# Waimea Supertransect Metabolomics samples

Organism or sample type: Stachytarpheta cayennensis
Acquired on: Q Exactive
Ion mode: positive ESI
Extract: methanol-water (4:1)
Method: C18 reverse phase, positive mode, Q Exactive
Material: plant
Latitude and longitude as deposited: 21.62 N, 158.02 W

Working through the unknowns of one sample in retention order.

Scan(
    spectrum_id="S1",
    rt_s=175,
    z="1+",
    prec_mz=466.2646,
    peaks=[(81.0704,10,"C6H9+"),(95.0860,10,"C7H11+"),(107.0858,10,"C8H11+"),(119.0857,29,"C9H11+"),(171.1168,13,"C13H15+"),(173.1324,42,"C13H17+"),(175.1481,100,"C13H19+"),(177.1637,80,"C13H21+"),(193.1586,26,"C13H21O+"),(369.1904,15,"C19H29O7+")]
)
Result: Best ion formula, uncertain: C21H40NO10+. (p = 0.59)

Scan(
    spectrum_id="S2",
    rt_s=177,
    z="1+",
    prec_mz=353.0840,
    peaks=[(81.0706,16,"C6H9+"),(114.0551,19),(115.0585,8),(119.0854,14,"C9H11+"),(155.0312,50,"C5H8NaO4+"),(155.1435,8),(175.1484,52),(195.0654,16,"C10H11O4+"),(221.0422,67,"C9H10NaO5+"),(353.0840,100,"precursor")]
)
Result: Ion C14H18NaO9+, likely [M+Na]+ of C14H18O9; structure open. This scan alone may not settle the call. (p = 0.92)

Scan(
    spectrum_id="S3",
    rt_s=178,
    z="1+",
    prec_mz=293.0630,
    peaks=[(261.0367,100,"C11H10NaO6+"),(275.0523,11,"C12H12NaO6+"),(293.0629,57,"precursor")]
)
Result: Ion C12H14NaO7+, likely [M+Na]+ of C12H14O7; structure open. (p = 0.84)

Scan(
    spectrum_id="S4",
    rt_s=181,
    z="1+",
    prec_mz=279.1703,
    peaks=[(86.0970,100,"C5H12N+"),(120.0810,27,"C8H10N+"),(149.0233,4),(166.0862,16,"C9H12NO2+"),(194.9407,2),(215.1072,2),(217.9567,2),(233.1172,3),(247.0581,2),(279.1693,6,"precursor")]
)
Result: [M+H]+ of C15H22N2O3; a weak lead is H-Leu-Phe-OH, CC(C)CC(N)C(=O)NC(Cc1ccccc1)C(=O)O or something close to it. Class: Carboxylic acids and derivatives. (p = 0.52).
Structure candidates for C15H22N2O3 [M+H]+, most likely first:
- H-Leu-Phe-OH, CC(C)CC(N)C(=O)NC(Cc1ccccc1)C(=O)O 52%
- H-Ile-Phe, CCC(C)C(N)C(=O)NC(Cc1ccccc1)C(=O)O 6%
- none of these 42%

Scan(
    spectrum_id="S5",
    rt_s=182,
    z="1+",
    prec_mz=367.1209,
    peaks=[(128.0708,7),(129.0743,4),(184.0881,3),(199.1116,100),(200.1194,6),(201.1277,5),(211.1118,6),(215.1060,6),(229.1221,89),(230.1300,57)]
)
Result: Low-mass fragments fit 128.0708 C6H10NO2+. Formula candidates: C18H23O6S+, score 0.41; C21H20ClN2O2+, score 0.12; C20H20N2O3P+, score 0.10.

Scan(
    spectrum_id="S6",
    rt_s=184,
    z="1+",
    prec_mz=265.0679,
    peaks=[(159.1166,14),(173.1318,9),(175.1114,9),(187.1116,16),(201.1276,18),(215.0311,25),(229.1216,10),(247.0574,100,"C11H12NaO5+"),(247.1312,11),(265.0677,33,"precursor")]
)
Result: Ion C11H14NaO6+, likely [M+Na]+ of C11H14O6; structure open. This scan alone may not settle the call. (p = 0.91).
Structure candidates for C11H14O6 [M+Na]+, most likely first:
- COC(=O)C1=COC(O)C2C(C)=CC(O)C12O 8%
- COC(=O)C1=COC(O)C2C(CO)=CCC12O (in silico) 4%
- none of these 88%

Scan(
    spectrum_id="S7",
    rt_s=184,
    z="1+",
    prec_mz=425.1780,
    peaks=[(146.0681,8),(177.0908,11,"C11H13O2+"),(178.0944,18),(195.1015,27,"C11H15O3+"),(196.1049,44),(199.1117,50,"C14H15O+"),(217.1224,7,"C14H17O2+"),(245.1170,31),(263.1266,37,"C13H20NaO4+"),(425.1776,100,"precursor")]
)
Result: Ion C19H30NaO9+, likely [M+Na]+ of C19H30O9; structure open. This scan alone may not settle the call. (p = 0.88)

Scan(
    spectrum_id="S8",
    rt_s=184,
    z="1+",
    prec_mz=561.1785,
    peaks=[(85.0294,16,"C4H5O2+"),(97.0291,15,"C5H5O2+"),(98.0324,7),(115.0395,13,"C5H7O3+"),(175.0341,28),(235.0941,25,"C11H16NaO4+"),(409.1853,15),(525.1544,23),(543.1736,7),(561.1810,100,"precursor")]
)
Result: Best ion formula, uncertain: C22H34NaO15+. This ion alone may not settle the call. (p = 0.68)

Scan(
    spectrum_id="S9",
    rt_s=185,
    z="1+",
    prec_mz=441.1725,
    peaks=[(151.0001,1),(160.0856,2),(175.1481,2,"C13H19+"),(177.1635,1),(181.0106,1),(231.1355,2,"C13H20NaO2+"),(247.1303,30,"C13H20NaO3+"),(405.1518,17),(423.1621,4,"C19H28NaO9+"),(441.1727,100,"precursor")]
)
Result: Best ion formula, uncertain: C19H30NaO10+. (p = 0.66).
Structure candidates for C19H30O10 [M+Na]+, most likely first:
- O=C(O)CCCCCCCCC1OC(O)CC1C1(O)C(=O)OC2C(O)COC21O 24%
- none of these 76%

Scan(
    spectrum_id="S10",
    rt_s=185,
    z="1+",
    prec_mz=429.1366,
    peaks=[(97.0288,2,"C5H5O2+"),(145.0645,1),(177.0908,2,"C11H13O2+"),(195.1012,2,"C11H15O3+"),(217.0834,2,"C11H14NaO3+"),(235.0939,45,"C11H16NaO4+"),(365.1204,6,"C16H22NaO8+"),(393.1152,44),(411.1258,7,"C17H24NaO10+"),(429.1368,100,"precursor")]
)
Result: Ion C17H26NaO11+, likely [M+Na]+ of C17H26O11; structure open. This scan alone may not settle the call. (p = 0.88)

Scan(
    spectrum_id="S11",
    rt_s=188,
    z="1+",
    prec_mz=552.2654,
    peaks=[(81.0704,10,"C6H9+"),(105.0703,9,"C8H9+"),(107.0858,11,"C8H11+"),(119.0857,23,"C9H11+"),(171.1168,11,"C13H15+"),(173.1325,42,"C13H17+"),(175.1481,100,"C13H19+"),(177.1637,67,"C13H21+"),(195.1015,24,"C11H15O3+"),(455.1905,10,"C22H31O10+")]
)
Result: Ion C24H42NO13+, likely [M+NH4]+ of C24H38O13; structure open. This scan alone may not settle the call. (p = 0.84)

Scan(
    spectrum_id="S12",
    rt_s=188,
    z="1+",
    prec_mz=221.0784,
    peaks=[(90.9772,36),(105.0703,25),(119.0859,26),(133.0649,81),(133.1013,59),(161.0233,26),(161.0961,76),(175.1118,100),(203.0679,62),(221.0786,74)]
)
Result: The ion is C10H14NaO4+. This scan alone may not settle the call.

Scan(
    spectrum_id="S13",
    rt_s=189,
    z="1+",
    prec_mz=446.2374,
    peaks=[(85.0289,74,"C4H5O2+"),(87.0446,50,"C4H7O2+"),(97.0289,100,"C5H5O2+"),(99.0446,22,"C5H7O2+"),(115.0393,93,"C5H7O3+"),(133.0495,63,"C5H9O4+"),(141.0181,42,"C6H5O4+"),(159.0291,44,"C6H7O5+"),(177.0396,57,"C6H9O6+"),(273.0609,72,"C11H13O8+")]
)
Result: Ion C21H36NO9+, likely [M+NH4]+ of C21H32O9; structure open. This scan alone may not settle the call. (p = 0.78)

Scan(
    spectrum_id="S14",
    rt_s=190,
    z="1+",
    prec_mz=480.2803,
    peaks=[(81.0706,11,"C6H9+"),(97.0288,14,"C5H5O2+"),(119.0856,37,"C9H11+"),(159.1167,14,"C12H15+"),(171.1169,14,"C13H15+"),(173.1324,55,"C13H17+"),(175.1481,100,"C13H19+"),(177.1636,63,"C13H21+"),(193.1587,27,"C13H21O+"),(201.1634,15,"C15H21+")]
)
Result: Best ion formula, uncertain: C22H42NO10+. (p = 0.69)

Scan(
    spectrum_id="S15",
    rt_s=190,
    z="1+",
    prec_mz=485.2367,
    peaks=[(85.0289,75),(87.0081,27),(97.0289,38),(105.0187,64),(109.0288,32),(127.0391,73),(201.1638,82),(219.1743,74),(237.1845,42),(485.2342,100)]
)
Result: Low-mass fragments fit 127.0391 C6H7O3+, 109.0288 C6H5O2+, 105.0187 C3H5O4+, 97.0289 C5H5O2+, 87.0081 C3H3O3+, 85.0289 C4H5O2+. Formula candidates: C24H37O10+, score 0.32.

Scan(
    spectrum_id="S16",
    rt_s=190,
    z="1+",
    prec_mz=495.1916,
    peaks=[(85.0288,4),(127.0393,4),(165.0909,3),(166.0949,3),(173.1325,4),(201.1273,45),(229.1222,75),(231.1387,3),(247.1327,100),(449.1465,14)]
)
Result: Formula candidates: C30H27N2O5+, score 0.21.

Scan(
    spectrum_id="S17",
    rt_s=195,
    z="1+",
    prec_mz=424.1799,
    peaks=[(97.0289,9,"C5H5O2+"),(105.0702,15,"C8H9+"),(125.0599,11,"C7H9O2+"),(133.0648,9,"C9H9O+"),(151.0756,5,"C9H11O2+"),(165.0910,40,"C10H13O2+"),(193.0859,21,"C11H13O3+"),(195.1019,4,"C11H15O3+"),(209.0808,12,"C11H13O4+"),(211.0964,100,"C11H15O4+")]
)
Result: Best ion formula, uncertain: C17H30NO11+. (p = 0.61)

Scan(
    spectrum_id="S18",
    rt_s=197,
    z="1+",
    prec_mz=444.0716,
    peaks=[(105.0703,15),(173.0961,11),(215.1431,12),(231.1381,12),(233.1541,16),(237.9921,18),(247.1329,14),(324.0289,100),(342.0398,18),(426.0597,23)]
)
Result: Likely calcium adduct ion: CaC14H25O11Cl+. (p = 0.53)

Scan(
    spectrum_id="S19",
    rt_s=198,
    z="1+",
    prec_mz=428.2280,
    peaks=[(143.0854,2),(157.1012,5,"C12H13+"),(170.1093,3),(171.1170,4),(185.1324,10,"C14H17+"),(198.1038,13,"C14H14O+•"),(201.1273,10,"C14H17O+"),(213.1273,100,"C15H17O+"),(231.1378,62,"C15H19O2+"),(249.1484,85,"C15H21O3+")]
)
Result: [M+NH4]+ of C21H30O8; a weak lead is Pteroside D, Cc1cc2c(c(C)c1CCOC1OC(CO)C(O)C(O)C1O)C(=O)C(C)(C)C2O or something close to it. (p = 0.50).
Structure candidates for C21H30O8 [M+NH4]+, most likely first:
- Pteroside D, Cc1cc2c(c(C)c1CCOC1OC(CO)C(O)C(O)C1O)C(=O)C(C)(C)C2O 31%
- Pteroside A, Cc1cc2c(c(C)c1CCOC1OC(CO)C(O)C(O)C1O)C(=O)C(C)(CO)C2 24%
- Cc1cc2c(c(CO)c1CCOC1OC(CO)C(O)C(O)C1O)C(=O)C(C)C2C 4%
- none of these 41%

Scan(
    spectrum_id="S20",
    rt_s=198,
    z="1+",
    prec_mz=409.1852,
    peaks=[(97.0288,24,"C5H5O2+"),(159.1168,12,"C12H15+"),(161.0960,12,"C11H13O+"),(173.0961,14,"C12H13O+"),(187.1117,17,"C13H15O+"),(189.1273,100,"C13H17O+"),(212.0997,17),(213.1272,24,"C15H17O+"),(231.1378,18,"C15H19O2+"),(249.1483,15,"C15H21O3+")]
)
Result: Best ion formula, uncertain: C21H29O8+. This scan alone may not settle the call. (p = 0.83)

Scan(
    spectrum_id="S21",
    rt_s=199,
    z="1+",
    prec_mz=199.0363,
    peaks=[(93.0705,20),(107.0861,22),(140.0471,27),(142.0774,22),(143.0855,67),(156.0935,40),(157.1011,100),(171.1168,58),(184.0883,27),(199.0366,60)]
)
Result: Best ion formula, uncertain: C10H8NaO3+. May be an in-source fragment. Some main peaks are unassigned, so the spectrum may be mixed.

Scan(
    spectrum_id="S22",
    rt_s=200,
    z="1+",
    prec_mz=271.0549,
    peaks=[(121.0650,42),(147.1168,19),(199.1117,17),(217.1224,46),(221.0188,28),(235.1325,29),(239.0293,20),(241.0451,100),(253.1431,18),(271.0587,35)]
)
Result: Mass differences fit CH2O to 241.0451, CH4O to 239.0293.

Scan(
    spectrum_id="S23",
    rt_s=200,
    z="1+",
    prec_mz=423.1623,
    peaks=[(161.0958,13,"C11H13O+"),(162.0992,15),(165.0908,15,"C10H13O2+"),(166.0945,16),(207.1015,8,"C12H15O3+"),(208.1051,14),(212.0994,13),(231.1378,17,"C15H19O2+"),(245.1147,16,"C13H18NaO3+"),(423.1616,100,"precursor")]
)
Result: Best ion formula, uncertain: C19H28NaO9+. This scan alone may not settle the call. (p = 0.74)

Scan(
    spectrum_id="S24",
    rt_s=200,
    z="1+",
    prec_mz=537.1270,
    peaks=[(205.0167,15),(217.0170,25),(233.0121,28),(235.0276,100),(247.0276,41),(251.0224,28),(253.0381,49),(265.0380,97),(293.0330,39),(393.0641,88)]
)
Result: Formula candidates: C21H29O14S+, score 0.63. Assuming C21H29O14S+: fragments: 393.0641 C18H17O8S+, 293.0330 C10H13O8S+, 265.0380 C9H13O7S+, 253.0381 C8H13O7S+, 251.0224 C8H11O7S+, 247.0276 C9H11O6S+, 235.0276 C8H11O6S+, 233.0121 C8H9O6S+, 217.0170 C8H9O5S+, 205.0167 C7H9O5S+.

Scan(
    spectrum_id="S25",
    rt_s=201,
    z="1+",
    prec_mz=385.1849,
    peaks=[(97.0288,21,"C5H5O2+"),(123.0806,19,"C8H11O+"),(149.0960,17,"C10H13O+"),(151.0753,22,"C9H11O2+"),(161.1325,15,"C12H17+"),(165.1273,11,"C11H17O+"),(171.1166,9,"C13H15+"),(189.1273,74,"C13H17O+"),(207.1378,100,"C13H19O2+"),(231.0627,15)]
)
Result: Ion C19H29O8+, likely [M+H]+ of C19H28O8; structure open. (p = 0.75)

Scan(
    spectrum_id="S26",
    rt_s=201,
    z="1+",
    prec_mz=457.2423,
    peaks=[(173.1320,3,"C13H17+"),(187.1478,2,"C14H19+"),(199.0364,5),(201.1274,6,"C14H17O+"),(215.1432,8,"C15H19O+"),(231.0628,14),(231.1384,2,"C15H19O2+"),(277.1772,11,"C15H26NaO3+"),(393.1151,8),(457.2404,100,"precursor")]
)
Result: Best ion formula, uncertain: C21H38NaO9+. This scan alone may not settle the call. (p = 0.70).
Structure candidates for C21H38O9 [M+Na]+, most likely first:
- C=CC(C)(CCC=C(C)CC(O)C(O)C(C)(C)O)OC1OC(CO)C(O)C(O)C1O (in silico) 10%
- none of these 90%

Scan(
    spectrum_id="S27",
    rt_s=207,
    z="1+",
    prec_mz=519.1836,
    peaks=[(109.1015,62,"C8H13+"),(119.0857,44,"C9H11+"),(135.1169,100,"C10H15+"),(175.1481,66,"C13H19+"),(193.1587,74,"C13H21O+"),(195.0651,33,"C10H11O4+"),(211.1692,95,"C13H23O2+"),(271.1302,40,"C15H20NaO3+"),(475.1938,26,"C23H32NaO9+"),(519.1862,83,"precursor")]
)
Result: Ion C24H32NaO11+, likely [M+Na]+ of C24H32O11; structure open. This scan alone may not settle the call. (p = 0.89)

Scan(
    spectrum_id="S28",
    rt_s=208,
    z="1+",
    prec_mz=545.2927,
    peaks=[(85.0289,100,"C4H5O2+"),(107.0857,11,"C8H11+"),(111.0809,34,"C7H11O+"),(129.0548,34,"C6H9O3+"),(147.0655,15,"C6H11O4+"),(159.1166,13,"C12H15+"),(173.1326,10,"C13H17+"),(201.1636,25,"C15H21+"),(219.1743,33,"C15H23O+"),(237.1847,58,"C15H25O2+")]
)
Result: Best ion formula, uncertain: C27H45O11+. (p = 0.78)

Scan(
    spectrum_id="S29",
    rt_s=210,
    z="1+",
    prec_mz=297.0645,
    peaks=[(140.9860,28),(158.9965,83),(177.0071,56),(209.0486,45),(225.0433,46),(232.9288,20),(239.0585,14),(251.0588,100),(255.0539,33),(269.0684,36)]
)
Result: Mass differences fit C2H2O to 255.0539, CH2O2 to 251.0588.

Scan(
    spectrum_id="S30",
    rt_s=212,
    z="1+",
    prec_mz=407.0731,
    peaks=[(145.1016,7),(157.1020,7,"C12H13+"),(172.1255,7),(199.1482,11),(200.1288,13),(215.0314,100,"C10H8NaO4+"),(229.1227,10),(231.1387,6),(232.0974,9),(363.0848,16,"C19H16NaO6+")]
)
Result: Best ion formula, uncertain: C20H16NaO8+. (p = 0.80)

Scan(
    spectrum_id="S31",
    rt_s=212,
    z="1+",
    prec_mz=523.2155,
    peaks=[(181.0493,8,"C9H9O4+"),(182.0528,6),(245.0632,8,"C8H14NaO7+"),(271.0428,3,"C9H12NaO8+"),(275.1612,3),(287.0374,6,"C9H12NaO9+"),(289.0528,47,"C9H14NaO9+"),(479.2256,10,"C23H36NaO9+"),(505.2060,3,"C24H34NaO10+"),(523.2149,100,"precursor")]
)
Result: Ion C24H36NaO11+, likely [M+Na]+ of C24H36O11; structure open. (p = 0.85)

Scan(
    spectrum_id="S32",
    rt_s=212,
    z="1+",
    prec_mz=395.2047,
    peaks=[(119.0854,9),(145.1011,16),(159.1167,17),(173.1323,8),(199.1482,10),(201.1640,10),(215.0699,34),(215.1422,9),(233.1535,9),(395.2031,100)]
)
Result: Mass differences fit C6H10O5 to 233.1535, C6H12O6 to 215.1422. Low-mass fragments fit 173.1323 C13H17+, 159.1167 C12H15+, 145.1011 C11H13+, 119.0854 C9H11+.

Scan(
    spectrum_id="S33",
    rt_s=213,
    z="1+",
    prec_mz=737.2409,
    peaks=[(173.0577,6,"C9H10NaO2+"),(181.0488,6),(217.0472,23,"C10H10NaO4+"),(242.2936,4),(327.7033,6),(361.0888,16,"C16H18NaO8+"),(410.4695,5),(573.1909,5),(613.3220,5),(737.2419,100,"precursor")]
)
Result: Ion C36H42NaO15+, likely [M+Na]+ of C36H42O15; structure open. This scan alone may not settle the call. (p = 0.72)

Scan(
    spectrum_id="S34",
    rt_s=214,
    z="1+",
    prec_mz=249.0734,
    peaks=[(161.0960,15),(174.1038,17),(189.1273,60),(199.0365,58),(201.1273,13),(203.0679,12,"C10H12NaO3+"),(213.1274,17),(231.0626,100,"C11H12NaO4+"),(231.1378,15),(249.0734,19,"precursor")]
)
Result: Tentatively Genipin, COC(=O)C1=COC(O)C2C(CO)=CCC12 (C11H14O5, [M+Na]+). (p = 0.58).
Structure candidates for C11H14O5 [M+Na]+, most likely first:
- Genipin, COC(=O)C1=COC(O)C2C(CO)=CCC12 58%
- COC(=O)C1=C2CCC(C)=C2C(O)OC1O 5%
- none of these 37%
